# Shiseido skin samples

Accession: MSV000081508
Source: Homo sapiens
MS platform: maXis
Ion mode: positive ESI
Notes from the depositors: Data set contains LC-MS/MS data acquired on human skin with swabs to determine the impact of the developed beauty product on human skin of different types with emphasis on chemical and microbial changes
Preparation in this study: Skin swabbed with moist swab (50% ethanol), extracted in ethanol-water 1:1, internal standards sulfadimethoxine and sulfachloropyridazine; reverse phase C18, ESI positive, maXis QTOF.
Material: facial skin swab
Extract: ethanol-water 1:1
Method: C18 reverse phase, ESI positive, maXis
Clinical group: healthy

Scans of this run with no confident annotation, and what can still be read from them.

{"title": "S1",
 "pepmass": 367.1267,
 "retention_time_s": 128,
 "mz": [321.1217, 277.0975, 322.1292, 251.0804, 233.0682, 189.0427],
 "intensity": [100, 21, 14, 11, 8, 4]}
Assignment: Mass differences fit CH2O2 to 321.1217. Formula candidates: C20H19N2O5+, score 0.33; C13H24N2O8P+, score 0.15; C18H20N2NaO5+, score 0.08. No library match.

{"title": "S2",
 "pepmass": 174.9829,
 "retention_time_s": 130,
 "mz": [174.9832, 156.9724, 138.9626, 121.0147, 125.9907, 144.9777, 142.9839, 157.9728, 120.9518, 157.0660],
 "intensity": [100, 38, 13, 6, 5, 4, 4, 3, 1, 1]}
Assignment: Likely inorganic or metal-containing ion. A better scan would help confirm this. Estimated probability 0.76.

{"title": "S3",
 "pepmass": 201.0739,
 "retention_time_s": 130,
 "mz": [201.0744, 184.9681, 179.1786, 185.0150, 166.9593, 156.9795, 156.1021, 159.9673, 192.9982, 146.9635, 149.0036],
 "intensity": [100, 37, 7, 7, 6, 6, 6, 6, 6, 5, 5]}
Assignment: Likely inorganic or metal-containing ion. A better scan would help confirm this. Estimated probability 0.73.

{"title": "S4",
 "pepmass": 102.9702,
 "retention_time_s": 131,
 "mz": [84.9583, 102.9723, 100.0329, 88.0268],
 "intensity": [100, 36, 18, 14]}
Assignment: Likely inorganic or metal-containing ion. A better scan would help confirm this. Estimated probability 0.78.

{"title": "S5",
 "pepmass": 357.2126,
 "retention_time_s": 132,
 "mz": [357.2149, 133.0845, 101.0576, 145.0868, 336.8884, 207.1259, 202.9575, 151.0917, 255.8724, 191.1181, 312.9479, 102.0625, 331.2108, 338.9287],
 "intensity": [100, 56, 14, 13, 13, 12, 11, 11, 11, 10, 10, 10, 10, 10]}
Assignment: Best ion formula, uncertain: C15H33O9+.

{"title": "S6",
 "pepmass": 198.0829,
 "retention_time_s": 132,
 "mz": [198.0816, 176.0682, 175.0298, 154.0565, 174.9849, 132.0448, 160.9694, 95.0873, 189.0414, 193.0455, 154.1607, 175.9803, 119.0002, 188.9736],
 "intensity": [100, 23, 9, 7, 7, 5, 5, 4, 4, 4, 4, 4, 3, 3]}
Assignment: Formula: undetermined. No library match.

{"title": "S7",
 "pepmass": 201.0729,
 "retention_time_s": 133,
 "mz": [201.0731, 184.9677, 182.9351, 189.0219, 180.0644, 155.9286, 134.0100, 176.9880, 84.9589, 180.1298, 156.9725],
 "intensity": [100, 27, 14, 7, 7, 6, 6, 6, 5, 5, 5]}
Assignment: Likely inorganic or metal-containing ion. A better scan would help confirm this. Estimated probability 0.78.

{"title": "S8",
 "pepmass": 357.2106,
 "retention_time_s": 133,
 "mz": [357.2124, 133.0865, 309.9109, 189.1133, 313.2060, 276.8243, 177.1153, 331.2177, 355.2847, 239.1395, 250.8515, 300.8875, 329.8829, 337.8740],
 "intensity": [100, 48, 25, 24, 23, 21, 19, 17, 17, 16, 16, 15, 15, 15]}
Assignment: Best ion formula, uncertain: C15H33O9+. A better scan would help confirm this. Some main peaks are unassigned, so the spectrum may be mixed.
